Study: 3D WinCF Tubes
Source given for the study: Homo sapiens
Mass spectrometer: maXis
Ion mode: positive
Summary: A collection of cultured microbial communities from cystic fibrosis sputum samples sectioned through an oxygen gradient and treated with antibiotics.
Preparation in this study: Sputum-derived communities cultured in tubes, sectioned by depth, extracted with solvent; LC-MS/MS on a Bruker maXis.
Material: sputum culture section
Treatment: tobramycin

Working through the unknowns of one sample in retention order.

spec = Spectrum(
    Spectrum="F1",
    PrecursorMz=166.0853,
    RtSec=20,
    ms2={77.036: 74, 79.055: (80, "C6H7+ loss of C3H5NO2"), 91.052: 338, 92.062: 96, 93.055: 77, 96.051: 84, 102.046: 81, 103.053: (999, "C8H7+ loss of CH5NO2"), 104.058: 72, 118.064: (143, "C8H8N+ loss of CH4O2"), 119.067: 71, 120.081: (333, "C8H10N+ loss of CH2O2"), 120.115: 73, 121.052: 81}
)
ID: Tentatively Phenylalanine, NC(Cc1ccccc1)C(=O)O (C9H11NO2, [M+H]+). Confidence 0.66.
Candidates for C9H11NO2 [M+H]+, with the chance of each: 0.66 Phenylalanine, NC(Cc1ccccc1)C(=O)O | 0.34 something else

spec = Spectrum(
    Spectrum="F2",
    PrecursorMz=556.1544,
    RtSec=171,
    ms2={57.011: 110, 81.029: 110, 84.078: 126, 136.059: (999, "C4H10NO4+"), 138.048: 110, 171.071: 112, 189.091: 107, 200.990: 125, 226.086: 130, 228.132: 131, 262.103: 117, 345.044: 136, 350.806: 107, 498.271: 133}
)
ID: Tentative composition C20H27N7O10P+. Confidence 0.57.
Candidates for C20H26N7O10P [M+H]+, with the chance of each: 0.38 Cc1cn(C2CC(OP(=O)(O)OCC3OC(n4cnc5c(N)ncnc54)CC3O)C(CO)O2)c(=O)[nH]c1=O | 0.03 Cc1cn(C2CC(O)C(COP(=O)(O)OC3CC(n4cnc5c(N)ncnc54)OC3CO)O2)c(=O)[nH]c1=O | 0.59 something else

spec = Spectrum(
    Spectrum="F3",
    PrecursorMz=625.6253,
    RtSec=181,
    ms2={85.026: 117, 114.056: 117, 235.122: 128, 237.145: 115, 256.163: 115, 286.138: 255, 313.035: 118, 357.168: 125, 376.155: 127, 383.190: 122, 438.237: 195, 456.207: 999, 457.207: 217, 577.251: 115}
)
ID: By mass alone: 114.056 C5H8NO2+.

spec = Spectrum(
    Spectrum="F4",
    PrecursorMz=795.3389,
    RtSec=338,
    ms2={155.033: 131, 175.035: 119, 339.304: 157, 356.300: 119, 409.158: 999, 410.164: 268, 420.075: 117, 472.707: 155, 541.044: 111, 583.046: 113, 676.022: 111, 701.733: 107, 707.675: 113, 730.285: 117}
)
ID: Tentative composition C44H52NaO12+. Another ion of the same compound would help confirm this.

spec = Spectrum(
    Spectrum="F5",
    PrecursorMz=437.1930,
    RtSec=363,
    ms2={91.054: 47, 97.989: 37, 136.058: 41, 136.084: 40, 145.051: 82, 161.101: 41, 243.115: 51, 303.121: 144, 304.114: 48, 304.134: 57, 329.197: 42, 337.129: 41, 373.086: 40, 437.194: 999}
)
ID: Tentative composition C24H30NaO6+. A better scan would help confirm this.

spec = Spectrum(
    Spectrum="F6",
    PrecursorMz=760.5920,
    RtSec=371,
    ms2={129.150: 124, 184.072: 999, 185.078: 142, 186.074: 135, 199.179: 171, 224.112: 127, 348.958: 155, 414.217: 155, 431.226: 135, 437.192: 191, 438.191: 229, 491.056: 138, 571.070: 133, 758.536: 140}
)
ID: Tentative composition C42H83NO8P+. A better scan would help confirm this.

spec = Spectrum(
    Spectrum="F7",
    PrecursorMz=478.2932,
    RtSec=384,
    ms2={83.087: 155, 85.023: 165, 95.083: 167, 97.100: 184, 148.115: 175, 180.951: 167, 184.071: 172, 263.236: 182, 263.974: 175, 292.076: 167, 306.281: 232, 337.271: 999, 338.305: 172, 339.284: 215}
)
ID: Tentative composition C23H45NO7P+. Much of the strong signal is not assigned to this ion.

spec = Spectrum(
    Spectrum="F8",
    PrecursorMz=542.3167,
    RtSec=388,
    ms2={79.950: 138, 87.974: 101, 124.999: 105, 184.071: 999, 185.074: 103, 188.047: 138, 208.990: 121, 211.133: (146, "C12H19O3+"), 231.207: 105, 337.902: 136, 355.124: (119, "C15H25NaO6P+"), 373.193: 129, 484.251: 103, 485.052: 109}
)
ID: Tentative composition C26H50NNaO7P+. A better scan would help confirm this. Confidence 0.78.

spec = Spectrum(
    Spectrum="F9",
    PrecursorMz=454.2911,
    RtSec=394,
    ms2={82.950: 122, 139.111: (114, "C9H15O+"), 143.089: 109, 184.072: 118, 239.233: 116, 255.100: (116, "C9H20O6P+"), 257.242: 206, 261.952: 116, 282.276: (195, "C18H36NO+"), 313.274: (999, "C19H37O3+"), 314.279: 138, 371.160: 116, 392.343: 109, 437.306: 125}
)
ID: Tentative composition C21H45NO7P+. Confidence 0.57.

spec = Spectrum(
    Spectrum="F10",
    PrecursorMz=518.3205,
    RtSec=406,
    ms2={104.106: (640, "C5H14NO+"), 105.111: 155, 112.050: 128, 125.098: 112, 146.981: (420, "C2H5NaO4P+"), 163.072: 139, 184.075: 155, 222.098: 121, 277.160: 126, 313.276: 191, 405.252: 130, 415.245: 133, 459.247: (999, "C21H41NaO7P+ loss of C3H9N"), 460.254: 774}
)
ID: Likely the lipid LPC 16:0 (C24H50NO7P, [M+Na]+). Confidence 0.80.

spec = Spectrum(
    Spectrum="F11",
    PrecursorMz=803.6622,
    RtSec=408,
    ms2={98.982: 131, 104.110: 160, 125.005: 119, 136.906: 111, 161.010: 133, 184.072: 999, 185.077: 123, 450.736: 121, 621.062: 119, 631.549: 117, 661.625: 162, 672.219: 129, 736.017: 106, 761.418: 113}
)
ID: Likely the lipid SM 40:1;O3 (C45H91N2O7P, [M+H]+).

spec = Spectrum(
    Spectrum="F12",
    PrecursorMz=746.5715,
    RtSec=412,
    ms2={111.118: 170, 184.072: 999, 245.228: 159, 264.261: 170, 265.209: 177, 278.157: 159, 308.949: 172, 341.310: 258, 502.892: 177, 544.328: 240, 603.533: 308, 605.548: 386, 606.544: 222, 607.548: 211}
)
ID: Tentative composition C41H81NO8P+.

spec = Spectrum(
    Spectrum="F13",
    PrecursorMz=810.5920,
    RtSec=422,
    ms2={113.137: 102, 146.983: (101, "C4H4O4P+"), 184.072: 999, 184.102: 107, 185.075: 118, 191.068: 109, 204.087: (96, "C8H14NO5+"), 371.157: 109, 387.079: 109, 411.361: 96, 462.015: 96, 527.183: 104, 636.790: 97, 808.589: 143}
)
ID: Tentative composition C44H86NNaO8P+. Another ion of the same compound would help confirm this. Confidence 0.80.

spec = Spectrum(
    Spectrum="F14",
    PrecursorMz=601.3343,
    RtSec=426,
    ms2={116.994: 107, 137.139: 89, 141.134: 84, 155.009: (314, "C3H8O5P+"), 162.054: 81, 163.138: 75, 188.140: 99, 261.039: (161, "C13H9O6+"), 267.268: (112, "C18H35O+"), 328.833: 79, 341.304: (999, "C21H41O3+"), 342.310: 218, 343.309: 81, 410.168: 79}
)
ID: Likely the lipid LPI 18:0 (C27H53O12P, [M+H]+). Confidence 0.74.

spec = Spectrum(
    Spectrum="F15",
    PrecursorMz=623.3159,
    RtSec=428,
    ms2={120.969: (137, "C2H2O4P+"), 173.029: (173, "C3H9O8+"), 176.995: 260, 197.109: 130, 265.004: 189, 283.020: 796, 341.303: (999, "C21H41O3+"), 381.302: (303, "C23H41O4+"), 382.297: 192, 414.209: 133, 439.439: 137, 443.250: (452, "C21H41NaO6P+"), 461.264: 237, 623.317: (395, "C27H53NaO12P+ (precursor)")}
)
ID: Likely the lipid LPI 18:0 (C27H53O12P, [M+Na]+). Confidence 0.74.

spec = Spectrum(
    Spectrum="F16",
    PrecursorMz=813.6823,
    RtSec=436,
    ms2={89.055: 61, 147.991: 60, 168.086: 61, 177.116: 70, 184.072: 999, 185.075: 120, 207.992: 133, 292.898: 62, 314.269: (61, "C18H36NO3+"), 551.504: 111, 629.522: (59, "C37H74O5P+"), 675.633: 60, 675.759: 59, 702.112: 68}
)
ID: Likely the lipid SM 42:2;O2 (C47H93N2O6P, [M+H]+). Confidence 0.74.

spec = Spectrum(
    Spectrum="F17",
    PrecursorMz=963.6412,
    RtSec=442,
    ms2={216.061: 36, 310.322: 74, 341.305: 251, 342.310: 75, 364.284: (42, "C22H38NO3+"), 421.273: 63, 422.278: (43, "C24H41NO3P+"), 464.315: 246, 465.316: 63, 482.323: 999, 483.325: 377, 484.332: 63, 504.306: 43, 526.276: 35}
)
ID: Tentative composition C46H97N2O14P2+. A better scan would help confirm this. Confidence 0.68.

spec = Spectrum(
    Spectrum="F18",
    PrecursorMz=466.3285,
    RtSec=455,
    ms2={118.095: 120, 120.076: 115, 121.062: 115, 142.026: (222, "C2H9NO4P+"), 155.009: (115, "C3H8O5P+"), 163.098: 119, 167.079: 117, 168.038: 211, 254.237: 117, 294.314: (999, "C20H40N+"), 295.320: 335, 312.324: (461, "C20H42NO+"), 357.228: 128, 392.293: (216, "C20H43NO4P+ loss of C3H6O2")}
)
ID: Likely the lipid LPE O-18:1 (C23H48NO6P, [M+H]+). Confidence 0.70.

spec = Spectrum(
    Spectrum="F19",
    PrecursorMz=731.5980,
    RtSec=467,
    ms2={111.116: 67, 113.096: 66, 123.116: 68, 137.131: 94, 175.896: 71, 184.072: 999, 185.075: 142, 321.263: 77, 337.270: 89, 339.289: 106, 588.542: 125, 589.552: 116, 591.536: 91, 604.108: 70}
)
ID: By mass alone: 123.116 C9H15+, 111.116 C8H15+.

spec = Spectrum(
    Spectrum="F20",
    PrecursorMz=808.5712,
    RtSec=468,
    ms2={100.061: 45, 146.980: 62, 184.072: 999, 184.112: (70, "C13H14N+"), 185.075: 170, 199.123: 45, 552.496: (58, "C34H66NO4+"), 690.451: 60, 749.522: 53, 750.563: (51, "C40H81NO9P+ loss of C2H2O2"), 755.461: 49, 773.557: 49, 791.551: 49, 808.570: (106, "C42H83NO11P+ (precursor)")}
)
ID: Likely formula C42H82NO11P ([M+H]+, ion C42H83NO11P+). Confidence 0.86.
Candidates, with the chance of each: 0.45 CCCCCCCCCCCCCCCC(=O)OCC(COP(=O)([O-])OCC[N+](C)(C)C)OC(=O)CCCCCCCC1OOC(CCCCCCCC)O1 as [M+H]+ | 0.06 CCCCCCCCCCCCCCCC(=O)OCC(COP(=O)(O)OCC[N+](C)(C)C)OC(=O)CCCCCCCC1OOOC1CCCCCCCC as [M]+ | 0.49 something else

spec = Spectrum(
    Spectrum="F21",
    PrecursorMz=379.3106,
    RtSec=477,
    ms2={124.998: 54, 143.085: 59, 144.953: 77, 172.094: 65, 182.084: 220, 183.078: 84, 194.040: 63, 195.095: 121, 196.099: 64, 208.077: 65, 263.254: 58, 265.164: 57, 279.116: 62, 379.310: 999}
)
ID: Tentative composition C24H40N2Na+. A better scan would help confirm this.

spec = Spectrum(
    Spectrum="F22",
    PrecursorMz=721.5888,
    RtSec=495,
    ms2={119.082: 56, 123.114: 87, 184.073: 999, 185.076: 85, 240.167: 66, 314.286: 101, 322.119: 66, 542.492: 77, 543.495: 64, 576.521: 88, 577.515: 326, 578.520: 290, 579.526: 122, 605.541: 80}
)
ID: A weak lead: PC O-32:0, C40H82NO7P, [M+H]+. The selected precursor is its M+1 isotope peak. Confidence 0.55.

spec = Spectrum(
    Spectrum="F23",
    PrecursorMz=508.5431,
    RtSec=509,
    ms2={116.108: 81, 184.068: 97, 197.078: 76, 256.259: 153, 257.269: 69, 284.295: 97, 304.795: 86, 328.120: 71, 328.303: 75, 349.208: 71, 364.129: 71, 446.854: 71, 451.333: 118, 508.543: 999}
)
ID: Tentative composition C34H70NO+. A better scan would help confirm this.

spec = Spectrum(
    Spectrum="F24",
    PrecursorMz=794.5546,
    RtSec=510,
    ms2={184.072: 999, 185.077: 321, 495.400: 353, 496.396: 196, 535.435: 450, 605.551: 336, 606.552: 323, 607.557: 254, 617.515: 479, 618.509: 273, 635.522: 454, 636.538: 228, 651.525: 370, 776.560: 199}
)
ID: Not annotated.

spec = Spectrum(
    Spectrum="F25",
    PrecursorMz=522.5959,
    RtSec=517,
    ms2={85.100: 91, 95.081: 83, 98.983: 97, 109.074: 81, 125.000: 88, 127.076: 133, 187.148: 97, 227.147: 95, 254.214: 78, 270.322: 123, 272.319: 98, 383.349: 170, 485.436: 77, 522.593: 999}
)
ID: Tentative composition C36H76N+. A better scan would help confirm this.

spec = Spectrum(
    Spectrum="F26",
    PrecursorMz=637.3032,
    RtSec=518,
    ms2={239.045: 124, 264.264: 224, 337.022: 493, 393.084: (352, "C15H23O8P2+"), 394.085: 214, 469.115: (169, "C21H27O8P2+"), 525.178: (665, "C25H35O8P2+"), 526.175: 130, 527.187: 113, 581.241: (999, "C29H43O8P2+ loss of C4H8"), 581.309: (181, "C31H51O6P2+ loss of C2O2"), 582.245: 733, 583.246: 159, 637.303: (370, "C33H51O8P2+ (precursor)")}
)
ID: Tentative composition C33H51O8P2+. Confidence 0.58.
Candidates for C33H50O8P2 [M+H]+, with the chance of each: 0.47 CC(C)(C)c1ccc(OP2(=O)OCC3(CO2)COP(=O)(Oc2ccc(C(C)(C)C)cc2C(C)(C)C)OC3)c(C(C)(C)C)c1 | 0.53 something else

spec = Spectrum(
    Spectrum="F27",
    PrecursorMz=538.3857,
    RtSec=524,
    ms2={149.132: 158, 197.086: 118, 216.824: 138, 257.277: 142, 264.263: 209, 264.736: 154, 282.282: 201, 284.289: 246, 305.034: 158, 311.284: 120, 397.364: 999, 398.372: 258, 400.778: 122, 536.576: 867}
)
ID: Tentative composition C27H57NO7P+. Much of the strong signal is not assigned to this ion.

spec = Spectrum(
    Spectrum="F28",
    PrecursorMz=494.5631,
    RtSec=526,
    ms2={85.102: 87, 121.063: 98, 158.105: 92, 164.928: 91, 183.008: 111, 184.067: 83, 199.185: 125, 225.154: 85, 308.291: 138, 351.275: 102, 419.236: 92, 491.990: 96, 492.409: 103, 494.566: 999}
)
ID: Tentative composition C34H72N+. A better scan would help confirm this.

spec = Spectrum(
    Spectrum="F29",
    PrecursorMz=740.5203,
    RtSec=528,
    ms2={69.978: 156, 120.966: 278, 166.163: 144, 184.072: 999, 185.075: 360, 577.514: (205, "C37H69O4+"), 597.488: 205, 599.503: (378, "C39H67O4+"), 601.516: (473, "C39H69O4+"), 602.520: 171, 603.531: (493, "C39H71O4+"), 683.478: 140, 683.492: 136, 684.480: 142}
)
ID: Tentative composition C41H75NO8P+. Class: Glycerophospholipids. Confidence 0.82.
